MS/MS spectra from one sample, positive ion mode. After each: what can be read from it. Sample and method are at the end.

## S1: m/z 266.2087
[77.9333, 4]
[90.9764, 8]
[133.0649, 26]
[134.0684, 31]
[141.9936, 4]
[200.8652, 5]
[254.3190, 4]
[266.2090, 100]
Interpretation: The ion is C14H29NNaO2+. Another ion of the same compound would help confirm this. RT 4.7 min.

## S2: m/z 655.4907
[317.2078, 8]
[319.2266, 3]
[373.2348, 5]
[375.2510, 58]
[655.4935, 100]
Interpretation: Best ion formula, uncertain: C39H68NaO6+. RT 7.9 min.
Annotated peaks: 655.4935 precursor | 375.2510 C21H36NaO4+ | 373.2348 C21H34NaO4+ | 319.2266 C20H31O3+ | 317.2078 C18H30NaO3+

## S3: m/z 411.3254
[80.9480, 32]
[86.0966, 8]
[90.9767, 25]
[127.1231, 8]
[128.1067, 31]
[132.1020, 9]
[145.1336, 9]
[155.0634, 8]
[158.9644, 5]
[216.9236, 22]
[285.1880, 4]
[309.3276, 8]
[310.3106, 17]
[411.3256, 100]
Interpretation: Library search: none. No formula scored well. By mass alone: 145.1336 C7H17N2O+, 132.1020 C6H14NO2+, 127.1231 C7H15N2+, 86.0966 C5H12N+. RT 6.9 min.

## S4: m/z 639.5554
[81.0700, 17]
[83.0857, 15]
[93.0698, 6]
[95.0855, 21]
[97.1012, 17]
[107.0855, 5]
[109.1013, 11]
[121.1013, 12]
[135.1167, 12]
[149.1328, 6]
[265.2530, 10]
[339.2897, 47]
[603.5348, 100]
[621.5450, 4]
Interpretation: Best ion formula, uncertain: C39H75O6+. RT 8.3 min.
Annotated peaks: 621.5450 C39H73O5+ (loss of H2O) | 603.5348 C39H71O4+ (loss of 2 H2O) | 339.2897 C21H39O3+ | 265.2530 C18H33O+ | 149.1328 C11H17+ | 135.1167 C10H15+ | 121.1013 C9H13+ | 109.1013 C8H13+ | 107.0855 C8H11+ | 97.1012 C7H13+ | 95.0855 C7H11+ | 93.0698 C7H9+ | 83.0857 C6H11+ | 81.0700 C6H9+

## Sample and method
Organism: Homo sapiens
Instrument: Q Exactive
Clinical group: no disease reported
Material: tooth powder
Extract: methanol-water (1:1)
Method: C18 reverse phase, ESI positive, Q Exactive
Study: phase2 1000 teeth
MassIVE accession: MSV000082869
